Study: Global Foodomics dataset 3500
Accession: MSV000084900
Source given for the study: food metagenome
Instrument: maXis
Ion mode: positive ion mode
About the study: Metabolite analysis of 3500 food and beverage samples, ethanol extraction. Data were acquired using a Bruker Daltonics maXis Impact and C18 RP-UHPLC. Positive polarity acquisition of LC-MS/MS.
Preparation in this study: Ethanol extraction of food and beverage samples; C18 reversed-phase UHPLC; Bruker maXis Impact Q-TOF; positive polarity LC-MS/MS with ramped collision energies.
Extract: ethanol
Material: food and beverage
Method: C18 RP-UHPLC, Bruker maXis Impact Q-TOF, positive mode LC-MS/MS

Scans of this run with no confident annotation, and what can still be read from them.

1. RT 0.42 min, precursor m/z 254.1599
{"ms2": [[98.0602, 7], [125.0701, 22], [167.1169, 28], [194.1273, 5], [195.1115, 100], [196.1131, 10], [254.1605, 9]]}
[M+H]+ of C11H19N5O2; a weak lead is Verpacamide A, NC(N)=NCCCC1NC(=O)C2CCCN2C1=O or something close to it.
Peak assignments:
  254.1605 precursor
  195.1115 C10H15N2O2+ (loss of CH5N3)
  194.1273 C10H16N3O+ (loss of CH4N2O)
  167.1169 C9H15N2O+ (loss of C2H5N3O)
  125.0701 C6H9N2O+
  98.0602 C5H8NO+
Chance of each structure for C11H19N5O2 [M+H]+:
  68% Verpacamide A, NC(N)=NCCCC1NC(=O)C2CCCN2C1=O
  32% other

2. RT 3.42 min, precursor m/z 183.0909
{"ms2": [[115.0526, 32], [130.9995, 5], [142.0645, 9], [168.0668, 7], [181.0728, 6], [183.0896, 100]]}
Likely Harman, Cc1nccc2c1[nH]c1ccccc12 (C12H10N2, [M+H]+).
Peak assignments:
  183.0896 precursor
  142.0645 C10H8N+ (loss of C2H3N)
  115.0526 C9H7+ (loss of C3H4N2)
Chance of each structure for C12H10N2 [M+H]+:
  90% Harman, Cc1nccc2c1[nH]c1ccccc12
  10% other

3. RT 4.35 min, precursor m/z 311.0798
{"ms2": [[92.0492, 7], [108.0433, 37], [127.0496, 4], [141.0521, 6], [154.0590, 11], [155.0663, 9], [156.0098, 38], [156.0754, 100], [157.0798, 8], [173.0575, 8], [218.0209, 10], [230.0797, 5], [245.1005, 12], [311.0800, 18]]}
Likely Sulfadimethoxine, COc1cc(NS(=O)(=O)c2ccc(N)cc2)nc(OC)n1 (C12H14N4O4S, [M+H]+). Likely class: Benzene and substituted derivatives.
Peak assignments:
  311.0800 precursor
  245.1005 C12H13N4O2+ (loss of H2O2S)
  218.0209 C6H8N3O4S+ (*S(=O)(=O)Nc1cc(OC)nc(OC)n1)
  156.0754 C6H10N3O2+ (*Nc1cc(OC)nc(OC)n1)
  156.0098 C6H6NO2S+ (*S(=O)(=O)c1ccc(N)cc1)
  154.0590 C6H8N3O2+ (*Nc1cc(OC)nc(OC)n1)
  127.0496 C5H7N2O2+
  108.0433 C6H6NO+
  92.0492 C6H6N+ (*c1ccc(N)cc1)
Chance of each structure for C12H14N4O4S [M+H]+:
  79% Sulfadimethoxine, COc1cc(NS(=O)(=O)c2ccc(N)cc2)nc(OC)n1
  9% sulphamoprine, COc1cc(OC)nc(NS(=O)(=O)c2ccc(N)cc2)n1
  5% Sulfadoxine, COc1ncnc(NS(=O)(=O)c2ccc(N)cc2)c1OC
  7% other

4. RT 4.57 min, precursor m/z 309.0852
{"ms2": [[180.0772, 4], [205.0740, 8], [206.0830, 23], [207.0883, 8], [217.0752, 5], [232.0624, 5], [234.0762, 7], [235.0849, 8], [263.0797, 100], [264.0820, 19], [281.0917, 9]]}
Likely Flazin, O=C(O)c1cc2c([nH]c3ccccc32)c(-c2ccc(CO)o2)n1 (C17H12N2O4, [M+H]+).
Peak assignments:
  281.0917 C16H13N2O3+ (loss of CO)
  263.0797 C16H11N2O2+ (loss of CH2O2)
  235.0849 C15H11N2O+ (loss of C2H2O3)
  217.0752 C15H9N2+ (loss of C2H4O4)
  205.0740 C14H9N2+
Chance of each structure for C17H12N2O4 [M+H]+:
  81% Flazin, O=C(O)c1cc2c([nH]c3ccccc32)c(-c2ccc(CO)o2)n1
  19% other

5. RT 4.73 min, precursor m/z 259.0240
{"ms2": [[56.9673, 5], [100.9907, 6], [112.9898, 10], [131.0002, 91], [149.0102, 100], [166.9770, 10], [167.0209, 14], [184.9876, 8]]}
Likely metal adduct ion.

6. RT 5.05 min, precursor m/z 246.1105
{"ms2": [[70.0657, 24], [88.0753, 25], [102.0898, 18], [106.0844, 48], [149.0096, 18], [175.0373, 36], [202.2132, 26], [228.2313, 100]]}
Ion formula probably C14H16NO3+. A better scan would help confirm this.

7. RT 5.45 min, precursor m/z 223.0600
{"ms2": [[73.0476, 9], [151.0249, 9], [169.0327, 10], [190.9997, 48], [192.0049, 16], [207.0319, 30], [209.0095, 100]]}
Likely iron adduct ion: FeC7H19O4+. A better scan would help confirm this.

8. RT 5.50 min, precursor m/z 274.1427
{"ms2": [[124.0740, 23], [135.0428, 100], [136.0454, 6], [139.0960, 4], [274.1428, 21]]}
Likely Piperamide-C5:1, O=C(C=CCCc1ccc2c(c1)OCO2)N1CCCC1 (C16H19NO3, [M+H]+). Likely class: Benzodioxoles.
Peak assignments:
  274.1428 precursor
  135.0428 C8H7O2+ methylenedioxybenzyl or methoxybenzoyl
  124.0740 C7H10NO+ (*C=CC(=O)N1CCCC1)
Chance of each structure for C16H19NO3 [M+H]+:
  71% Piperamide-C5:1, O=C(C=CCCc1ccc2c(c1)OCO2)N1CCCC1
  29% other

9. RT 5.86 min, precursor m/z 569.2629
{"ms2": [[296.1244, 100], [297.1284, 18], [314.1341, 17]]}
Ion formula probably C32H38N2NaO6+.

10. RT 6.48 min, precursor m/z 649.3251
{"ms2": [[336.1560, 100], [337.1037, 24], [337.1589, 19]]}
Ion formula probably C38H46N2NaO6+.

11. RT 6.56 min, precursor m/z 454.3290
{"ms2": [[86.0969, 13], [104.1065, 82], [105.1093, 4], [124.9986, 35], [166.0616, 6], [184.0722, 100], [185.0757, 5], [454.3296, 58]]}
Probably LPC O-14:0, C22H48NO6P, as [M+H]+.
Peak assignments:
  454.3296 precursor
  166.0616 C5H13NO3P+
  124.9986 C2H6O4P+
  104.1065 C5H14NO+
  86.0969 C5H12N+

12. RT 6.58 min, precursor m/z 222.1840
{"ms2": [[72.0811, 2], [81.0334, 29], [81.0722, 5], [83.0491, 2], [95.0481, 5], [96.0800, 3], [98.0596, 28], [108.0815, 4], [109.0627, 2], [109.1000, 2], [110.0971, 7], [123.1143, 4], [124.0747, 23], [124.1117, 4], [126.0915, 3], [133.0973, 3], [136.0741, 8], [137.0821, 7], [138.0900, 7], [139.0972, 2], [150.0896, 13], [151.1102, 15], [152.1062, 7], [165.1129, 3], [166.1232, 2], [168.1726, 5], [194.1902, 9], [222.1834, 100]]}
Probably FA 10:2 amide of pyrrolidine, C14H23NO, as [M+H]+.
Peak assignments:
  222.1834 precursor
  194.1902 C13H24N+ (loss of CO)
  168.1726 C11H22N+ (loss of C3H2O)
  166.1232 C10H16NO+ (loss of C4H8)
  152.1062 C9H14NO+ (loss of C5H10)
  151.1102 C10H15O+ (loss of C4H9N)
  150.0896 C9H12NO+ (loss of C5H12)
  138.0900 C8H12NO+ (loss of C6H12)
  136.0741 C8H10NO+ (loss of C6H14)
  126.0915 C7H12NO+ (loss of C7H12)
  124.1117 C8H14N+ (loss of C6H10O)
  124.0747 C7H10NO+ (loss of C7H14)
  123.1143 C9H15+ (loss of C5H9NO)
  110.0971 C7H12N+
  109.1000 C8H13+
  109.0627 C7H9O+
  108.0815 C7H10N+
  98.0596 C5H8NO+
  96.0800 C6H10N+
  95.0481 C6H7O+
  83.0491 C5H7O+
  81.0334 C5H5O+
  72.0811 C4H10N+

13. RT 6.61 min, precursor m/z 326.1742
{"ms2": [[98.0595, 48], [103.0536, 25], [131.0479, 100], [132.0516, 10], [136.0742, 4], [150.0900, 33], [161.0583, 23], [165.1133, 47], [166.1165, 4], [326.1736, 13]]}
Likely O=C(C=CC=CCCC=Cc1ccc2c(c1)OCO2)N1CCCC1 (C20H23NO3, [M+H]+).
Peak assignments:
  326.1736 precursor
  161.0583 C10H9O2+ (*CC=Cc1ccc2c(c1)OCO2)
  150.0900 C9H12NO+ (*C=CC=CC(=O)N1CCCC1)
  136.0742 C8H10NO+
  131.0479 C9H7O+
  103.0536 C8H7+
  98.0595 C5H8NO+ (*C(=O)N1CCCC1)
Chance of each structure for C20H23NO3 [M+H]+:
  70% O=C(C=CC=CCCC=Cc1ccc2c(c1)OCO2)N1CCCC1
  30% other

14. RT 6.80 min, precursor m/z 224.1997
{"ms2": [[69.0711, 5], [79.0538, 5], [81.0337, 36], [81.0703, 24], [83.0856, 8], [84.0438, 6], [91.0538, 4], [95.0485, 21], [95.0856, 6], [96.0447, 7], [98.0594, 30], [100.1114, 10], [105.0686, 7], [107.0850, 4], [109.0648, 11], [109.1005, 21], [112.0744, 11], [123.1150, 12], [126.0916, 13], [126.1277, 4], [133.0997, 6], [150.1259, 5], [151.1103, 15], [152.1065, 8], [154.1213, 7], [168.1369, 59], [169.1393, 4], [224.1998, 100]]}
Probably FA 10:2 amide of isobutylamine, C14H25NO, as [M+H]+.
Peak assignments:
  224.1998 precursor
  168.1369 C10H18NO+ (loss of C4H8)
  154.1213 C9H16NO+ (loss of C5H10)
  152.1065 C9H14NO+ (loss of C5H12)
  151.1103 C10H15O+ (loss of C4H11N)
  150.1259 C10H16N+ (loss of C4H10O)
  126.1277 C8H16N+ (loss of C6H10O)
  126.0916 C7H12NO+ (loss of C7H14)
  123.1150 C9H15+
  112.0744 C6H10NO+
  109.1005 C8H13+
  109.0648 C7H9O+
  107.0850 C8H11+
  105.0686 C8H9+
  100.1114 C6H14N+
  98.0594 C5H8NO+
  96.0447 C5H6NO+
  95.0856 C7H11+
  95.0485 C6H7O+
  91.0538 C7H7+
  84.0438 C4H6NO+
  83.0856 C6H11+
  81.0703 C6H9+
  81.0337 C5H5O+
  79.0538 C6H7+
  69.0711 C5H9+

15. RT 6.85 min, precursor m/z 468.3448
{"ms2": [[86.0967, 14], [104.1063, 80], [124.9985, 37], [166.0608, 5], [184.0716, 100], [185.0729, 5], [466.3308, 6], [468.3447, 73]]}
Tentatively the lipid LPC O-15:0 (C23H50NO6P, [M+H]+).
Peak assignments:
  468.3447 precursor
  184.0716 C5H15NO4P+
  166.0608 C5H13NO3P+
  124.9985 C2H6O4P+
  104.1063 C5H14NO+
  86.0967 C5H12N+

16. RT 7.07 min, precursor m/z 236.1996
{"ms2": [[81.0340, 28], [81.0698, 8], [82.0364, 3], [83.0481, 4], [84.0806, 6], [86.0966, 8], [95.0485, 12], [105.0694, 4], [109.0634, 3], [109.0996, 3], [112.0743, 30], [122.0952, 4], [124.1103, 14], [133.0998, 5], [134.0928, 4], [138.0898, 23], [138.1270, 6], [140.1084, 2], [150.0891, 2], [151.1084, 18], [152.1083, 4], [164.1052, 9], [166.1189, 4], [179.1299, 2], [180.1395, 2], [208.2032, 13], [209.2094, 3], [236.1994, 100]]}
Probably FA 10:2 amide of piperidine, C15H25NO, as [M+H]+.
Peak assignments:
  236.1994 precursor
  208.2032 C14H26N+ (loss of CO)
  164.1052 C10H14NO+ (loss of C5H12)
  150.0891 C9H12NO+ (loss of C6H14)
  138.1270 C9H16N+ (loss of C6H10O)
  138.0898 C8H12NO+ (loss of C7H14)
  133.0998 C10H13+
  124.1103 C8H14N+
  122.0952 C8H12N+
  112.0743 C6H10NO+
  109.0996 C8H13+
  109.0634 C7H9O+
  105.0694 C8H9+
  95.0485 C6H7O+
  86.0966 C5H12N+
  84.0806 C5H10N+
  83.0481 C5H7O+
  81.0698 C6H9+
  81.0340 C5H5O+

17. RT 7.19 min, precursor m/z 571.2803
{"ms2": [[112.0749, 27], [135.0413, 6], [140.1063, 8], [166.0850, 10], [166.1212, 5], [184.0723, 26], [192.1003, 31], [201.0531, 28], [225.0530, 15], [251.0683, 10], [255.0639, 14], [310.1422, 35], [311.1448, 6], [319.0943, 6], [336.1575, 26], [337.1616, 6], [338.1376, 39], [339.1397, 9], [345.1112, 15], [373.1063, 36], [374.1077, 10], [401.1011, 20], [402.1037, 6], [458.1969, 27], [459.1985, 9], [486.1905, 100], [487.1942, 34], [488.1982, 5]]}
[M+H]+ of C34H38N2O6; a weak lead is O=C(C1C=CC(c2ccc3c(c2)OCO3)C(C=Cc2ccc3c(c2)OCO3)C1C(=O)N1CCCCC1)N1CCCCC1 or something close to it. A better scan would help confirm this.
Peak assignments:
  486.1905 C29H28NO6+ (loss of C5H11N)
  458.1969 C28H28NO5+
  401.1011 C24H17O6+
  373.1063 C23H17O5+
  345.1112 C22H17O4+
  338.1376 C20H20NO4+
  336.1575 C21H22NO3+
  319.0943 C20H15O4+
  310.1422 C19H20NO3+
  255.0639 C15H11O4+
  251.0683 C16H11O3+
  225.0530 C14H9O3+
  201.0531 C12H9O3+
  192.1003 C11H14NO2+
  166.1212 C10H16NO+
  166.0850 C9H12NO2+
  140.1063 C8H14NO+
  135.0413 C8H7O2+
  112.0749 C6H10NO+
Chance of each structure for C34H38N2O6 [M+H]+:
  26% O=C(C1C=CC(c2ccc3c(c2)OCO3)C(C=Cc2ccc3c(c2)OCO3)C1C(=O)N1CCCCC1)N1CCCCC1
  12% O=C(C1C=CC(c2ccc3c(c2)OCO3)C(C(=O)N2CCCCC2)C1C=Cc1ccc2c(c1)OCO2)N1CCCCC1
  5% Pipercyclobutanamide A(rel), O=C(C=CC1C(C=Cc2ccc3c(c2)OCO3)C(C(=O)N2CCCCC2)C1c1ccc2c(c1)OCO2)N1CCCCC1
  4% O=C(C=CC1C(c2ccc3c(c2)OCO3)C=CC(C(=O)N2CCCCC2)C1c1ccc2c(c1)OCO2)N1CCCCC1
  3% O=C(C1C(C=Cc2ccc3c(c2)OCO3)C(C=Cc2ccc3c(c2)OCO3)C1C(=O)N1CCCCC1)N1CCCCC1
  50% other

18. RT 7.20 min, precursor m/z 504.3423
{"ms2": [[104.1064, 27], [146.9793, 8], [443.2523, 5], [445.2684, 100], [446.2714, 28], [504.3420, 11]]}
Tentatively the lipid LPC O-16:0 (C24H52NO6P, [M+Na]+).
Peak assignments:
  504.3420 precursor
  445.2684 C21H43NaO6P+ (loss of C3H9N)
  146.9793 C2H5NaO4P+
  104.1064 C5H14NO+

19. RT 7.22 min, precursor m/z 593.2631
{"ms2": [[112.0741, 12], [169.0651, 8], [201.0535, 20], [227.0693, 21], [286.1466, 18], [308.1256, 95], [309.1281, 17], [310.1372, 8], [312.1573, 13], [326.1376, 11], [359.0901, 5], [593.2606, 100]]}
Ion formula probably C34H38N2NaO6+.
Peak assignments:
  593.2606 precursor
  310.1372 C17H21NNaO3+
  227.0693 C14H11O3+
  201.0535 C12H9O3+
  169.0651 C12H9O+
